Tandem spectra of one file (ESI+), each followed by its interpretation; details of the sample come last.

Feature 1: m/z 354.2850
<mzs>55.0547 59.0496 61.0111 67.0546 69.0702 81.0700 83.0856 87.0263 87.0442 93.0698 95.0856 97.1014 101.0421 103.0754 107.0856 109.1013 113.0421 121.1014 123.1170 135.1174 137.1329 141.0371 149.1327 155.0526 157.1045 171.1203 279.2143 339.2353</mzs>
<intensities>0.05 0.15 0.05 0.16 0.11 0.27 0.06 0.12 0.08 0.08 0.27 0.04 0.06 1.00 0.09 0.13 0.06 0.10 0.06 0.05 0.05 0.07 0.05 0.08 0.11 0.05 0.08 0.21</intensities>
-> C17H40NO6+; most likely C17H36O6 as [M+NH4]+. No structure assigned. Retention time: 4.9 min.
Ranked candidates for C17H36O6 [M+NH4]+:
- CCCCOCCOCCOCOCCOCCOCCCC: 0.53
- CC(C)COCCOCCOCOCCOCCOCC(C)C: 0.06
- not listed: 0.41

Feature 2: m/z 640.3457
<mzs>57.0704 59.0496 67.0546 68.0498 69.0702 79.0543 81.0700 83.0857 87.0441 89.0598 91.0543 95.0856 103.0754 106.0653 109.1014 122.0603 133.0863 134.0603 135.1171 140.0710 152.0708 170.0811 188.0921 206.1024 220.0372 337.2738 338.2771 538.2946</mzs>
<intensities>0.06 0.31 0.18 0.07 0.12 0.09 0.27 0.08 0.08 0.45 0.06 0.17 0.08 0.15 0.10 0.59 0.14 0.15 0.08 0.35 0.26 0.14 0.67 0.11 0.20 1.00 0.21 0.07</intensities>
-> C29H55NO12P+; most likely C29H54NO12P as [M+H]+. No structure assigned. Retention time: 4.9 min.
Ranked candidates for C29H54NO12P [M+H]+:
- CCCCCC=CCC=CCCCCCCCC(=O)OCC(O)COP(=O)(O)OCCNCC1(O)OCC(O)C(O)C1O: 0.39
- CCCCCC=CCC=CCCCCCCCC(=O)OC(CO)COP(=O)(O)OCCNCC1(O)OCC(O)C(O)C1O: 0.27
- Hexosyl LPE 18:2, CCCCCC=CCC=CCCCCCCCC(=O)OC(CO)COP(=O)(O)OCCNC1OC(CO)C(O)C(O)C1O: 0.06
- not listed: 0.28

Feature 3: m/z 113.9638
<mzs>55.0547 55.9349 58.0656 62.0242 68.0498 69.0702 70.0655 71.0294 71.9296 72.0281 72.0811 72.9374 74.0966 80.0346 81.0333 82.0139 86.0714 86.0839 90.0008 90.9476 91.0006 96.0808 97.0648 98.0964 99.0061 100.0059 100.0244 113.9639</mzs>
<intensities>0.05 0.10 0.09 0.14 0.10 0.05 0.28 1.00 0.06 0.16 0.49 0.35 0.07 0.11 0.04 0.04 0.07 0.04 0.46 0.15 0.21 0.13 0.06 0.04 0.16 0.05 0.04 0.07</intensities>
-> No annotation. Retention time: 4.9 min.

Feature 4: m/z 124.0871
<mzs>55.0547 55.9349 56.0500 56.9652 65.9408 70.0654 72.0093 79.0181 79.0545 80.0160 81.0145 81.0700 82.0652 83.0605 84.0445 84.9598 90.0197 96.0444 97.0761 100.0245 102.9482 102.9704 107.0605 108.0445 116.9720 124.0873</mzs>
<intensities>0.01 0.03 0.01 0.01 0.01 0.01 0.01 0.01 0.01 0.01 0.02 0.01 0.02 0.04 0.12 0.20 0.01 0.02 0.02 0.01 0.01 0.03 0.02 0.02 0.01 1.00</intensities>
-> Losses from the precursor: NH3 to 107.0605. Best ion formula, uncertain: C6H10N3+. This spectrum alone may not be enough to confirm it. Retention time: 4.9 min.

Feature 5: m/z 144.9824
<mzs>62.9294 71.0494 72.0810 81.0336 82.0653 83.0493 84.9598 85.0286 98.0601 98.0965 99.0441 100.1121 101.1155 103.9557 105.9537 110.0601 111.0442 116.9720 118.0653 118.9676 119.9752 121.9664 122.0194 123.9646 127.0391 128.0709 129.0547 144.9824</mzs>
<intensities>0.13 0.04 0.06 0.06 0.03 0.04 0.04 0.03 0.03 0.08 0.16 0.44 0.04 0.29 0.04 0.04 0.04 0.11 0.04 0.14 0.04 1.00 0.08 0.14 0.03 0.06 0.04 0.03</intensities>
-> Reads as inorganic or metal-containing ion. A better scan would help confirm this. Retention time: 4.9 min.

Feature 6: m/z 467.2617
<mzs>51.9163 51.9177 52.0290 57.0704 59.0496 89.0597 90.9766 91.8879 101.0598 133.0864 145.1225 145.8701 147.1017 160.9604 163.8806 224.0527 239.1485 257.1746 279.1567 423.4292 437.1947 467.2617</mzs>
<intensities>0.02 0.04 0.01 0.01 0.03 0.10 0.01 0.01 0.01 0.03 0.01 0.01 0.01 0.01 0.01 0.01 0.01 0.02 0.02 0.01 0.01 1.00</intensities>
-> C23H40NaO8+; most likely C23H40O8 as [M+Na]+. No structure assigned. Retention time: 4.9 min.

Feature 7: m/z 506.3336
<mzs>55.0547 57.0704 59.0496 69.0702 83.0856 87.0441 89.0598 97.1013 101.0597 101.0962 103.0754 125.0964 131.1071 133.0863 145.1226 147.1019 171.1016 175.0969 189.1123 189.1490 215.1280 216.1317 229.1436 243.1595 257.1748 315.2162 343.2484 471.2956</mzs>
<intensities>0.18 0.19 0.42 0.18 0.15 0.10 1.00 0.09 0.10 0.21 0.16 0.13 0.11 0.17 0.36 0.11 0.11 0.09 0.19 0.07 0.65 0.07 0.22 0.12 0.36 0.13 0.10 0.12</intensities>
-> Best ion formula, uncertain: C25H48NO9+. Another ion of the same compound would help confirm this. Retention time: 4.9 min.

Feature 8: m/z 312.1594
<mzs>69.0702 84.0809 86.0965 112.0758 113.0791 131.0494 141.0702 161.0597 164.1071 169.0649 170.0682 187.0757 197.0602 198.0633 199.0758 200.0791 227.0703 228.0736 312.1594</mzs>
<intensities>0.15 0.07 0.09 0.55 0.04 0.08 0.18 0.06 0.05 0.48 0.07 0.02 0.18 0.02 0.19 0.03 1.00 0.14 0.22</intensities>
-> Likely Piperettine, O=C(C=CC=CC=Cc1ccc2c(c1)OCO2)N1CCCCC1 (C19H21NO3, [M+H]+). Class: Benzodioxoles. Retention time: 5.0 min.
Ranked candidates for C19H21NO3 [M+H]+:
- Piperettine, O=C(C=CC=CC=Cc1ccc2c(c1)OCO2)N1CCCCC1: 0.72
- not listed: 0.28

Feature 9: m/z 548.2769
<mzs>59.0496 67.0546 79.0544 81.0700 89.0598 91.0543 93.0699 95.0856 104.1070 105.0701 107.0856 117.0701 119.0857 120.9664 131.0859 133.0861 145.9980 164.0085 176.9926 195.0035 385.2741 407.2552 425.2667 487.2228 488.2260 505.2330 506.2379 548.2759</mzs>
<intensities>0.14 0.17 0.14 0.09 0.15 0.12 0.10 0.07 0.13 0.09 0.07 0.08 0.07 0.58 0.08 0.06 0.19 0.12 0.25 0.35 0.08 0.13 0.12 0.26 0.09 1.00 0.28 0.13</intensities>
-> Likely the lipid LPE 22:6 (C27H44NO7P, [M+Na]+). Retention time: 5.0 min.

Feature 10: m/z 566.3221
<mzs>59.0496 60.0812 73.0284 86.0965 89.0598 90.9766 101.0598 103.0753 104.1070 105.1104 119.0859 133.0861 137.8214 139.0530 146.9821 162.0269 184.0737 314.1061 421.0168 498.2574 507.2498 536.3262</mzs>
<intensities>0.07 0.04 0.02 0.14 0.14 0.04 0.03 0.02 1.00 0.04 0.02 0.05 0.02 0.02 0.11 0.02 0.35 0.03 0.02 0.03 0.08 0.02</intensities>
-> C28H50NNaO7P+; most likely C28H50NO7P as [M+Na]+. No structure assigned. Class: Glycerophospholipids. Retention time: 5.1 min.

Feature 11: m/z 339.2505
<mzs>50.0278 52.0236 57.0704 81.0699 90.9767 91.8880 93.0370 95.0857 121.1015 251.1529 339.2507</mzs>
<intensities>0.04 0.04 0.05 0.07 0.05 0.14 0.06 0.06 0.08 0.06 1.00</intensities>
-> Composition C18H36NaO4+; not identified further. A better scan would help confirm this. Retention time: 5.1 min.

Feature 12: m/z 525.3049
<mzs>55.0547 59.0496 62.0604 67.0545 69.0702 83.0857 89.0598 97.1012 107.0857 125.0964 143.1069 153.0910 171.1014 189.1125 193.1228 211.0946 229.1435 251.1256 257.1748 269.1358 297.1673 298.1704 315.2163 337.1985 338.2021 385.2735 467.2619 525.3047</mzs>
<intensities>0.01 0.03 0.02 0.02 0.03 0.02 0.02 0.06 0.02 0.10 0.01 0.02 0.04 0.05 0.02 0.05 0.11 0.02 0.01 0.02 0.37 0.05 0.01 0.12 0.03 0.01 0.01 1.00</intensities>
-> Best ion formula, uncertain: C26H46NaO9+. Another ion of the same compound would help confirm this. Retention time: 5.1 min.

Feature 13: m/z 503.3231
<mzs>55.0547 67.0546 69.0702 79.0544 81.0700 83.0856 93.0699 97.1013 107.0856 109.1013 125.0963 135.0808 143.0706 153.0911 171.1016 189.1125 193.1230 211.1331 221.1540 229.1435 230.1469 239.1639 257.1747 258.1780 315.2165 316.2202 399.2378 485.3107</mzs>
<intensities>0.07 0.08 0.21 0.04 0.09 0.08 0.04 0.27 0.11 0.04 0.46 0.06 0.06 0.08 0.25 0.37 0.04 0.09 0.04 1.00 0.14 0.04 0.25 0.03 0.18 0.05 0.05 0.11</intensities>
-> C26H47O9+; most likely C26H46O9 as [M+H]+. No structure assigned. Retention time: 5.1 min.

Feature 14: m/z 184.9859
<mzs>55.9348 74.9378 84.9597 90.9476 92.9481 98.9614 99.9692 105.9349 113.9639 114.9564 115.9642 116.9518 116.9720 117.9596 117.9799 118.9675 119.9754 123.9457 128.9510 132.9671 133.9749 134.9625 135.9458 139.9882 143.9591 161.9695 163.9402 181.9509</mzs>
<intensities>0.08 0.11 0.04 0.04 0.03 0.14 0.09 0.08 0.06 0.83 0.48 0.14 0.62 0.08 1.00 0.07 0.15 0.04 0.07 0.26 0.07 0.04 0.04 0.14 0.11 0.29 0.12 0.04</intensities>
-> Reads as inorganic or metal-containing ion. Retention time: 5.1 min.

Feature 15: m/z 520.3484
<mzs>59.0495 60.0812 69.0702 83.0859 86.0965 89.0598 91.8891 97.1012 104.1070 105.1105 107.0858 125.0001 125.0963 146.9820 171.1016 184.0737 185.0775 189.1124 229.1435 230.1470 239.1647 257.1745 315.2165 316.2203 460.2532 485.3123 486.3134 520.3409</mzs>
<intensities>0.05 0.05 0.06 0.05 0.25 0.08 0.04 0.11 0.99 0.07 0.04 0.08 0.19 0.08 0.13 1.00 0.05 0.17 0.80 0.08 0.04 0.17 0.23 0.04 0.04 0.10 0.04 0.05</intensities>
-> Fragments with one fitting formula: 171.1016 C9H15O3+, 125.0963 C8H13O+, 104.1070 C5H14NO+, 97.1012 C7H13+, 86.0965 C5H12N+. Commonly read as 104.1070 (choline), though other structures fit. Retention time: 5.1 min.

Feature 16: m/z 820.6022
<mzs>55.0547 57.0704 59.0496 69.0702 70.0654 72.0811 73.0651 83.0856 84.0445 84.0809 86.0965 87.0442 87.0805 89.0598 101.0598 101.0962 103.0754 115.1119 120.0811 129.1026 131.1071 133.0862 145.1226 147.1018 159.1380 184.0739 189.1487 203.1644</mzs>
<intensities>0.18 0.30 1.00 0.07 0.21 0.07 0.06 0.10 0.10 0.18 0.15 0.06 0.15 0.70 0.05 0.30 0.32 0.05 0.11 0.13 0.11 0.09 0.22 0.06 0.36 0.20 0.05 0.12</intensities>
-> Best ion formula, uncertain: C40H86NO15+. Retention time: 5.1 min.

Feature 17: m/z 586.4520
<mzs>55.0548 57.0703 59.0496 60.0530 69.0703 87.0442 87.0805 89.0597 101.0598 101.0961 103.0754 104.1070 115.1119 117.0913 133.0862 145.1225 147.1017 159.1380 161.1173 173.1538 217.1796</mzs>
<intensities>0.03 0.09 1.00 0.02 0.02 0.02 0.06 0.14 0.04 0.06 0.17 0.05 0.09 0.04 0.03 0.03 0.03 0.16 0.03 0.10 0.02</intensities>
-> C29H64NO10+; most likely C29H60O10 as [M+NH4]+. No structure assigned. Class: Organooxygen compounds. Retention time: 5.2 min.

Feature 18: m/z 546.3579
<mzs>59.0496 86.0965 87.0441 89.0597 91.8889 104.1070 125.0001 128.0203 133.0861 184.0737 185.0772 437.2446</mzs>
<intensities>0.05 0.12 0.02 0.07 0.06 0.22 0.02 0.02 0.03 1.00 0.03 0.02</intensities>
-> C28H53NO7P+; most likely C28H52NO7P as [M+H]+. No structure assigned. Class: Glycerophospholipids. Retention time: 5.2 min.

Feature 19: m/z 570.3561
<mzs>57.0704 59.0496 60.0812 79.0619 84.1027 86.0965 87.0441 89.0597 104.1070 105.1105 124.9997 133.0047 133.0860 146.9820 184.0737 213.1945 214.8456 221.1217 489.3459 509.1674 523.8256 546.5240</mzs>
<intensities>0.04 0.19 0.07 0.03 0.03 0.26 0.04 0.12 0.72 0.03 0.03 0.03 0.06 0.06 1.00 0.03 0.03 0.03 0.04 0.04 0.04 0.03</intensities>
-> C30H53NO7P+; most likely C30H52NO7P as [M+H]+. No structure assigned. Class: Glycerophospholipids. Retention time: 5.2 min.

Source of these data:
Species: Homo sapiens
Mass spectrometer: Q Exactive
Study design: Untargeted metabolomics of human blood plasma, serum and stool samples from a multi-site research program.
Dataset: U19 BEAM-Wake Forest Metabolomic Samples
